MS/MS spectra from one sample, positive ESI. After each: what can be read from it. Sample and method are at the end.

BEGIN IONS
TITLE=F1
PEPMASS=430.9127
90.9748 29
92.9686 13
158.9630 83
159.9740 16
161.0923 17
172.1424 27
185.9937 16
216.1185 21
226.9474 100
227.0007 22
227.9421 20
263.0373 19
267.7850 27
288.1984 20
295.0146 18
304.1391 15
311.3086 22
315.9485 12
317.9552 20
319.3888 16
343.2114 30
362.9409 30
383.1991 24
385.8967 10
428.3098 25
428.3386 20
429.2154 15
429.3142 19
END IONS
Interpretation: Likely inorganic or metal-containing ion. A better scan would help confirm this. Retention time: 9.9 min.

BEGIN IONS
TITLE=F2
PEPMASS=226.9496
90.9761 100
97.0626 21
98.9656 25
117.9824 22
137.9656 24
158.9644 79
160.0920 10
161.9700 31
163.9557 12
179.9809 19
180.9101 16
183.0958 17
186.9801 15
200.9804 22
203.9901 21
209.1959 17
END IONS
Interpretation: Likely inorganic or metal-containing ion. A better scan would help confirm this. Retention time: 9.8 min.

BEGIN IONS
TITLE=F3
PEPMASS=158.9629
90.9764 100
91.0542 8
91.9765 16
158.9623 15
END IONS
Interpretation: Reads as salt cluster ion (C2H2O4Na3+). A better scan would help confirm this. Retention time: 9.9 min.

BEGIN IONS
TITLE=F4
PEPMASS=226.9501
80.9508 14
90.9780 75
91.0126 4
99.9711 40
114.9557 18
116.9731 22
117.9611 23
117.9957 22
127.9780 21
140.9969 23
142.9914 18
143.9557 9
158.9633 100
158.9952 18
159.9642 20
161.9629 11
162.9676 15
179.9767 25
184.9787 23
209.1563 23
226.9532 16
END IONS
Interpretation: Likely inorganic or metal-containing ion. A better scan would help confirm this. Retention time: 9.7 min.

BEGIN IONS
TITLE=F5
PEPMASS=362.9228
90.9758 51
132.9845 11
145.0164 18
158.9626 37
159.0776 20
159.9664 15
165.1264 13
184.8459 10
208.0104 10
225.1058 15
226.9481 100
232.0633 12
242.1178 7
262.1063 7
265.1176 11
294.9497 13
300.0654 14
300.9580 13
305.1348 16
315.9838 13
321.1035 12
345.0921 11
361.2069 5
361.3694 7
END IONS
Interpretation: Likely inorganic or metal-containing ion. A better scan would help confirm this. Retention time: 9.9 min.

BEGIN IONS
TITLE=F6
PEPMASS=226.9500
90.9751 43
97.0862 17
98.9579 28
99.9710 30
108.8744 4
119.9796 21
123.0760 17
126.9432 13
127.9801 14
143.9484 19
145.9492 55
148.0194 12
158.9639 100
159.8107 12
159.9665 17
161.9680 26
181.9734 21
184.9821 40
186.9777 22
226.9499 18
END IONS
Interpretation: Likely inorganic or metal-containing ion. A better scan would help confirm this. Retention time: 9.7 min.

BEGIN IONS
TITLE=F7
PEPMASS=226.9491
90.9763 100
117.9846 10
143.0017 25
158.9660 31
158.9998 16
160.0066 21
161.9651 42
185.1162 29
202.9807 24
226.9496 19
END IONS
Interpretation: Likely inorganic or metal-containing ion. A better scan would help confirm this. Retention time: 9.8 min.

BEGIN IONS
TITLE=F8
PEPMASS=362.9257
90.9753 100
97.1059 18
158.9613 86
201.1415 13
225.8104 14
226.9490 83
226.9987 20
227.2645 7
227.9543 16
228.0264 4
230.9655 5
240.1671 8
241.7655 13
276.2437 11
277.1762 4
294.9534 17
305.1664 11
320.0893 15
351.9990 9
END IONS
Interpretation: Likely inorganic or metal-containing ion. Retention time: 9.9 min.

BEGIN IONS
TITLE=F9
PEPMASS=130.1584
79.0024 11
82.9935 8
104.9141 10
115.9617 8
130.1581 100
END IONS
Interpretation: Tentative composition C8H20N+. Retention time: 9.6 min.

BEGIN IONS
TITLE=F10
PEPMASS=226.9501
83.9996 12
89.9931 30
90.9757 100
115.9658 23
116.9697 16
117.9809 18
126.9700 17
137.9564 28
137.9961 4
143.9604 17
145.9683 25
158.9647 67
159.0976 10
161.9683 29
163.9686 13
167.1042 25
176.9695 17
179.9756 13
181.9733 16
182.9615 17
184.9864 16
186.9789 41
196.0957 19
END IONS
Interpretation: Likely inorganic or metal-containing ion. A better scan would help confirm this. Retention time: 9.6 min.

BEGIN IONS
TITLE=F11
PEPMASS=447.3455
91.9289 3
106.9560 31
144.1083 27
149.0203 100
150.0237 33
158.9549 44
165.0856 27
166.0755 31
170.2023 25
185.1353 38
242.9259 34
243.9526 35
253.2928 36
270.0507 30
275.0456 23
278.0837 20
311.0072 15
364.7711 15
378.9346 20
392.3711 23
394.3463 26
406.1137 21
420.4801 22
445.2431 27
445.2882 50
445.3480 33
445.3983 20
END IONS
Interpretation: Tentative composition C28H47O4+. Some main peaks are unassigned, so the spectrum may be mixed. Retention time: 9.6 min.

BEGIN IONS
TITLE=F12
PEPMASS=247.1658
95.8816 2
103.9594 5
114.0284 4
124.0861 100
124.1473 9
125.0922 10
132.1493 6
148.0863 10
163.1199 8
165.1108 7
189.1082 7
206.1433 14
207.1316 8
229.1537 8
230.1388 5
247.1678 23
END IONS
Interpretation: Tentative composition C12H19N6+. A better scan would help confirm this. Retention time: 9.9 min.

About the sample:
Organism or sample type: Homo sapiens
Instrument: maXis
Extract: ethanol-water (1:1)
Clinical group: healthy
Material: skin swab, ring finger
Method: C18 reverse phase, ESI positive, maXis Impact HD
Project: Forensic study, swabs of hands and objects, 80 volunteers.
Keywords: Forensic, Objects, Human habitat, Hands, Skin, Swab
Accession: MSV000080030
